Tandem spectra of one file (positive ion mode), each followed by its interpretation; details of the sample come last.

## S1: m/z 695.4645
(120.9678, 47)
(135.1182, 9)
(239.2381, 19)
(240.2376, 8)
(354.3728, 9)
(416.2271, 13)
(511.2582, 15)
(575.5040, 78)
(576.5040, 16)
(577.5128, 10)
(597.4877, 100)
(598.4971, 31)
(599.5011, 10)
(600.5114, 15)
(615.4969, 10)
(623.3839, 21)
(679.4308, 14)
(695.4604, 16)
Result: Probably PA 36:5, C39H67O8P, as [M+H]+. (p = 0.75). RT 9.6 min.
Annotated peaks: 695.4604 C39H68O8P+ precursor | 615.4969 C39H67O5+ loss of HPO3 | 600.5114 C39H68O4+• | 598.4971 C39H66O4+• | 597.4877 C39H65O4+ loss of H3PO4 | 575.5040 C37H67O4+ loss of C2HO4P | 239.2381 C16H31O+ | 135.1182 C10H15+

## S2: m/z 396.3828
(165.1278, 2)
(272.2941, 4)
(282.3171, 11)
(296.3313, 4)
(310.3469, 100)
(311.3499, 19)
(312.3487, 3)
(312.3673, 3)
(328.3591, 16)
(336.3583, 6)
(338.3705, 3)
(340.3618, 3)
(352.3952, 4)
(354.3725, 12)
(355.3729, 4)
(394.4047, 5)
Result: Ion formula probably C25H50NO2+. (p = 0.64). RT 9.6 min.
Annotated peaks: 354.3725 C23H48NO+ loss of C2H2O | 352.3952 C24H50N+ loss of CO2 | 328.3591 C21H46NO+ loss of C4H4O | 310.3469 C21H44N+ loss of C4H6O2 | 282.3171 C19H40N+ loss of C6H10O2 | 272.2941 C17H38NO+ loss of C8H12O

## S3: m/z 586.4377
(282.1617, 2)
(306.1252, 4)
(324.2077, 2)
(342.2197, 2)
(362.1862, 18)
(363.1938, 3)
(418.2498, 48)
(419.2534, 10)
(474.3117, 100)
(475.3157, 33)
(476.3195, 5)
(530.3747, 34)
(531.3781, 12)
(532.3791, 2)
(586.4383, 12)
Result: C36H61NO3P+; most likely C36H60NO3P as [M+H]+. No structure assigned. (p = 0.83). RT 9.7 min.
Structure candidates for C36H60NO3P [M+H]+, most likely first: CCCCN(CCCC)P(=O)(Oc1ccc(C(C)(C)C)cc1C(C)(C)C)Oc1ccc(C(C)(C)C)cc1C(C)(C)C (in silico), p=11% | CC(C)(C)c1cc(C(C)(C)C)c(OP(N)(=O)Oc2c(C(C)(C)C)cc(C(C)(C)C)cc2C(C)(C)C)c(C(C)(C)C)c1 (in silico), p=3% | not listed, p=86%
Annotated peaks: 586.4383 C36H61NO3P+ precursor | 530.3747 C32H53NO3P+ loss of C4H8 | 474.3117 C28H45NO3P+ loss of C8H16 | 418.2498 C24H37NO3P+ loss of C12H24 | 306.1252 C16H21NO3P+

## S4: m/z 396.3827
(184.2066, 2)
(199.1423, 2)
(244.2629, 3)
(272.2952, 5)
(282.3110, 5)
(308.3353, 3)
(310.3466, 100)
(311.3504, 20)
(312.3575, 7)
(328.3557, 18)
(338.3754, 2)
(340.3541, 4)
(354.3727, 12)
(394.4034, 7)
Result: Ion formula probably C25H50NO2+. This scan alone may not settle the call. (p = 0.82). RT 9.7 min.
Annotated peaks: 354.3727 C23H48NO+ loss of C2H2O | 310.3466 C21H44N+ loss of C4H6O2 | 272.2952 C17H38NO+ loss of C8H12O

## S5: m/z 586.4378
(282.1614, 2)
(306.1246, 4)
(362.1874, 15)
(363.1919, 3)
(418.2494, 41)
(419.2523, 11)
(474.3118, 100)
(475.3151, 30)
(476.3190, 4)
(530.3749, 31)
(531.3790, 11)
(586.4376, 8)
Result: C36H61NO3P+; most likely C36H60NO3P as [M+H]+. No structure assigned. (p = 0.83). RT 9.7 min.
Structure candidates for C36H60NO3P [M+H]+, most likely first: CCCCN(CCCC)P(=O)(Oc1ccc(C(C)(C)C)cc1C(C)(C)C)Oc1ccc(C(C)(C)C)cc1C(C)(C)C (in silico), p=11% | CC(C)(C)c1cc(C(C)(C)C)c(OP(N)(=O)Oc2c(C(C)(C)C)cc(C(C)(C)C)cc2C(C)(C)C)c(C(C)(C)C)c1 (in silico), p=3% | not listed, p=86%
Annotated peaks: 586.4376 C36H61NO3P+ precursor | 530.3749 C32H53NO3P+ loss of C4H8 | 474.3118 C28H45NO3P+ loss of C8H16 | 418.2494 C24H37NO3P+ loss of C12H24 | 362.1874 C20H29NO3P+

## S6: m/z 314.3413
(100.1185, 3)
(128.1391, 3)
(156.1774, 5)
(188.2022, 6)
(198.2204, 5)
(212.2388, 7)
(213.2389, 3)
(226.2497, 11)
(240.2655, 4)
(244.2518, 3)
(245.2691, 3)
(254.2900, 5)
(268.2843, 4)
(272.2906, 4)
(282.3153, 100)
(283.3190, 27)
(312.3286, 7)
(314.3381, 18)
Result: Ion formula probably C20H44NO+. This scan alone may not settle the call. (p = 0.80). RT 9.7 min.
Annotated peaks: 282.3153 C19H40N+ loss of CH4O | 212.2388 C14H30N+ loss of C6H14O | 188.2022 C11H26NO+ loss of C9H18

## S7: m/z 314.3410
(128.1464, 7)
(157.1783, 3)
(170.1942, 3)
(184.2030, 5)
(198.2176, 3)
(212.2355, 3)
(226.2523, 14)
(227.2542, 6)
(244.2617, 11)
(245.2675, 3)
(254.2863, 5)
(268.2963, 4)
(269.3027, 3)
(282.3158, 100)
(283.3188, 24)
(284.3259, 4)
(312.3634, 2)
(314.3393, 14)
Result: Ion formula probably C20H44NO+. This scan alone may not settle the call. (p = 0.80). RT 9.8 min.
Annotated peaks: 314.3393 C20H44NO+ precursor | 282.3158 C19H40N+ loss of CH4O | 254.2863 C17H36N+ loss of C3H8O | 226.2523 C15H32N+ loss of C5H12O

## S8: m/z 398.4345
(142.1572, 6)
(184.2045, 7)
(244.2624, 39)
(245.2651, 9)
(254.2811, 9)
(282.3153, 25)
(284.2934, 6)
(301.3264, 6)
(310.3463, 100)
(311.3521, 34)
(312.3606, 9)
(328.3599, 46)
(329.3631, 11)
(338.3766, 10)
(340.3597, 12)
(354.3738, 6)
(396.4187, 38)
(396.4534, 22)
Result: Ion formula probably C26H56NO+. This scan alone may not settle the call. (p = 0.87). RT 9.8 min.
Annotated peaks: 354.3738 C23H48NO+ loss of C3H8 | 340.3597 C22H46NO+ loss of C4H10 | 328.3599 C21H46NO+ loss of C5H10 | 310.3463 C21H44N+ loss of C5H12O | 282.3153 C19H40N+ loss of C7H16O

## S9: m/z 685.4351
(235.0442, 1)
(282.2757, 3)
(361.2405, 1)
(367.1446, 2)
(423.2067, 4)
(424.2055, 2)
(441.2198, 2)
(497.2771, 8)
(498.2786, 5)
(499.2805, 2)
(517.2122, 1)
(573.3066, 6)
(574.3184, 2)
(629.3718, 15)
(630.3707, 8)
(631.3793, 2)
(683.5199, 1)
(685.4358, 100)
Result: Ion formula probably C42H63NaO4P+. Another ion of the same compound would help confirm this. RT 9.8 min.

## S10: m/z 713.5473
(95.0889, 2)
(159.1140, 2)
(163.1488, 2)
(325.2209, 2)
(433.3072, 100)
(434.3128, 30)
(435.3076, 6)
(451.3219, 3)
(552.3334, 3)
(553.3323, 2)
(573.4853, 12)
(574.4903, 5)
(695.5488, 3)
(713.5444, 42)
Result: Ion formula probably C41H78O7P+. Another ion of the same compound would help confirm this. (p = 0.55). RT 9.8 min.
Annotated peaks: 713.5444 C41H78O7P+ precursor | 433.3072 C23H46O5P+

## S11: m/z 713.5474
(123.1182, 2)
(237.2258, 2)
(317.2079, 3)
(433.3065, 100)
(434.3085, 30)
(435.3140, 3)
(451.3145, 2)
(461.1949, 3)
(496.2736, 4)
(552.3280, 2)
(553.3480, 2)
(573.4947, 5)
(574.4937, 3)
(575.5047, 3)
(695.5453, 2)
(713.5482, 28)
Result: Ion formula probably C46H74NaO4+. (p = 0.63). RT 9.9 min.
Structure candidates for C46H74O4 [M+Na]+, most likely first: CCCCCC=CCC=CCCCCCCCC(=O)OC1CCC2(C)C3CCC4(C)C(C(C)C=CC(C)C(C)C)CCC4C34C=CC2(C1)OO4, p=30% | Erinarol B, CCCCCC=CCC=CCCCCCCCC(=O)OC1C2=C3CCC(C(C)C=CC(C)C(C)C)C3(C)CCC2C2(C)CCC(O)CC23OC13, p=6% | CCCCCC=CCC=CCCCCCCCC(=O)OC1CCC2(C)C3CCC4(C)C(CCC4C(C)C=CC(C)C(C)C)C3=CC(=O)C2(O)C1 (in silico), p=3% | not listed, p=61%
Annotated peaks: 713.5482 C46H74NaO4+ precursor | 433.3065 C28H42NaO2+

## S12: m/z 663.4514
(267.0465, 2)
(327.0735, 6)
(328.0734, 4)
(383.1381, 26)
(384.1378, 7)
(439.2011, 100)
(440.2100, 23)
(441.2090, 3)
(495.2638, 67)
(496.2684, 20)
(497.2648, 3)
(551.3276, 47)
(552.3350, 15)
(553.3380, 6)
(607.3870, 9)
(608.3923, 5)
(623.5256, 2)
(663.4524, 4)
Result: The ion is C42H64O4P+. This scan alone may not settle the call. RT 9.9 min.

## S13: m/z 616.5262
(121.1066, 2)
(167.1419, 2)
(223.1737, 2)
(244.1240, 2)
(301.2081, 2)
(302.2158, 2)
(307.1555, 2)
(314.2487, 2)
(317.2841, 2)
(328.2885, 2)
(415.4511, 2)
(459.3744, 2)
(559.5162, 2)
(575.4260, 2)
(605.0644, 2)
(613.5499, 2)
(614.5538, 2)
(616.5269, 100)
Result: Ion formula probably C37H71NNaO4+. Another ion of the same compound would help confirm this. RT 9.9 min.

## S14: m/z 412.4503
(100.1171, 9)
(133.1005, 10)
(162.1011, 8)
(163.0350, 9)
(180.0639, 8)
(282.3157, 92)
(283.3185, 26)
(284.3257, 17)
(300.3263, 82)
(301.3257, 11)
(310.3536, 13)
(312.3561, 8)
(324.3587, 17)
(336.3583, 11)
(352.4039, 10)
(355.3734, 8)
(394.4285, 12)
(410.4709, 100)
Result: Ion formula probably C27H58NO+. RT 10.0 min.

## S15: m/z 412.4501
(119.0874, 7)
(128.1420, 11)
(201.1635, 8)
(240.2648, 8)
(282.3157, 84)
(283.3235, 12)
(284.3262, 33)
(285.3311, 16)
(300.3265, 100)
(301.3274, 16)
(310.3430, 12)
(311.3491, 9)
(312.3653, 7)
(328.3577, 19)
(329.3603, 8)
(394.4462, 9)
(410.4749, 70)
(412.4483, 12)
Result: Ion formula probably C27H58NO+. This scan alone may not settle the call. (p = 0.76). RT 10.0 min.
Annotated peaks: 412.4483 C27H58NO+ precursor | 328.3577 C21H46NO+ loss of C6H12 | 312.3653 C21H46N+ loss of C6H12O | 300.3265 C19H42NO+ loss of C8H16 | 282.3157 C19H40N+ loss of C8H18O

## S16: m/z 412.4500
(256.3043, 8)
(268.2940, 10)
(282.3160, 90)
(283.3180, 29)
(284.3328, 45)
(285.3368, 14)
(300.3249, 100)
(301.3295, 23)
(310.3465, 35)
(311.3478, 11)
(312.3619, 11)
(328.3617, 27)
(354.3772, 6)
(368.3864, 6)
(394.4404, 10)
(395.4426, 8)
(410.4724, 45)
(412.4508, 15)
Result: Ion formula probably C27H58NO+. This scan alone may not settle the call. RT 10.1 min.

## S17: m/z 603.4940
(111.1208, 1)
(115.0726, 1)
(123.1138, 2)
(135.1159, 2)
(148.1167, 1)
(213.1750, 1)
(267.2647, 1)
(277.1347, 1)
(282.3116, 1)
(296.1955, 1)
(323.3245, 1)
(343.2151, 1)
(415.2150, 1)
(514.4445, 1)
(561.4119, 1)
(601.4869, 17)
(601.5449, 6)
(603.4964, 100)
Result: Ion formula probably C38H67O5+. This scan alone may not settle the call. RT 10.1 min.

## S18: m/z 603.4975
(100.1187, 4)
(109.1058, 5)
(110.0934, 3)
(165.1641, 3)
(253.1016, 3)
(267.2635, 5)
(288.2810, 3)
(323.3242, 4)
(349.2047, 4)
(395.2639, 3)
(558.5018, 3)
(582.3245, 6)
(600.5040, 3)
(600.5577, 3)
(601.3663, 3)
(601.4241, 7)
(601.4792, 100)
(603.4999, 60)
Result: Ion formula probably C38H67O5+. This scan alone may not settle the call. RT 10.1 min.

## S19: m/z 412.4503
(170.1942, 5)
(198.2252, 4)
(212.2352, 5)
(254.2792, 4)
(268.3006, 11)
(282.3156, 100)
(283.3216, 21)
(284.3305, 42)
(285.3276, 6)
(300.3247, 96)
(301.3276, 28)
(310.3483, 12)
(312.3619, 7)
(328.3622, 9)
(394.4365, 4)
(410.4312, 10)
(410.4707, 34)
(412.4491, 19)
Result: Ion formula probably C27H58NO+. This scan alone may not settle the call. RT 10.1 min.

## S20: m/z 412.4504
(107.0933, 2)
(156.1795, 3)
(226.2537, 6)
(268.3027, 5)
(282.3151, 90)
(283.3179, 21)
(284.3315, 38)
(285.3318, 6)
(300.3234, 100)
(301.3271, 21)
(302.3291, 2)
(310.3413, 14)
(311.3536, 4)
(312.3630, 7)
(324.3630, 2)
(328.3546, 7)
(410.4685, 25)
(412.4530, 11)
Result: Ion formula probably C27H58NO+. This scan alone may not settle the call. RT 10.2 min.

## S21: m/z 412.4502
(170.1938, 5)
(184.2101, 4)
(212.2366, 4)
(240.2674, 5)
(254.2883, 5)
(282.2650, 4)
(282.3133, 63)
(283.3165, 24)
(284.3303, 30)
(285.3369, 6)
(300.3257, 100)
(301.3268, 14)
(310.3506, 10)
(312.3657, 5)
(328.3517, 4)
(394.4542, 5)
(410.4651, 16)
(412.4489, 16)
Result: Ion formula probably C27H58NO+. This scan alone may not settle the call. (p = 0.74). RT 10.2 min.
Annotated peaks: 412.4489 C27H58NO+ precursor | 312.3657 C21H46N+ loss of C6H12O | 300.3257 C19H42NO+ loss of C8H16 | 284.3303 C19H42N+ loss of C8H16O | 212.2366 C14H30N+

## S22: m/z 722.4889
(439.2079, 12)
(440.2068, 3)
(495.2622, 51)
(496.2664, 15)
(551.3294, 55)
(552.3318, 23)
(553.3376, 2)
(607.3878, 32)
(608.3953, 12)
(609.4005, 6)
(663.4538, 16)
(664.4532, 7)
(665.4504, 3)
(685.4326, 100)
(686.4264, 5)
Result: No formula scored well. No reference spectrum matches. RT 10.2 min.

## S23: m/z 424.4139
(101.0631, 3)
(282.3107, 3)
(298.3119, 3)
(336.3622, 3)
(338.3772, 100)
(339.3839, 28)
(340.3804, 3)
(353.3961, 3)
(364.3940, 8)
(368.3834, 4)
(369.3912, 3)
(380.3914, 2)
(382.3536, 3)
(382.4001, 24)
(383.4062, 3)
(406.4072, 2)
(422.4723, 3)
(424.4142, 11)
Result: The ion is C27H54NO2+. This scan alone may not settle the call. (p = 0.96). RT 10.3 min.
Annotated peaks: 424.4142 C27H54NO2+ precursor | 364.3940 C25H50N+ loss of C2H4O2 | 338.3772 C23H48N+ loss of C4H6O2

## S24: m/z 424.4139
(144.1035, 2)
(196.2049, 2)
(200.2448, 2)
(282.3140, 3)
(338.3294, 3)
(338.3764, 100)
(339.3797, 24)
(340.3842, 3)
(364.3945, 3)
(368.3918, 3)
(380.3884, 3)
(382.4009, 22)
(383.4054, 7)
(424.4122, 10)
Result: The ion is C27H54NO2+. This scan alone may not settle the call. RT 10.3 min.

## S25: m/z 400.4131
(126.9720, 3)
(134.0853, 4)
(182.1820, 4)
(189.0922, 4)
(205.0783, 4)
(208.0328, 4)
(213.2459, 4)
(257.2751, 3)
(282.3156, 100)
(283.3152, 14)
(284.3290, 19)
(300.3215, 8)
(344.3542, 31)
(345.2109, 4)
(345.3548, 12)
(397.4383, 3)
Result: Ion formula probably C25H54NO2+. This scan alone may not settle the call. (p = 0.75). RT 10.4 min.
Annotated peaks: 344.3542 C21H46NO2+ loss of C4H8 | 282.3156 C19H40N+ loss of C6H14O2

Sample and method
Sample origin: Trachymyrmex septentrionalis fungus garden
Instrument: maXis
Run details: extract: dichloromethane:methanol 2:1; material: fungus garden; method: C18 reversed phase, ESI positive, maXis Q-TOF
Study: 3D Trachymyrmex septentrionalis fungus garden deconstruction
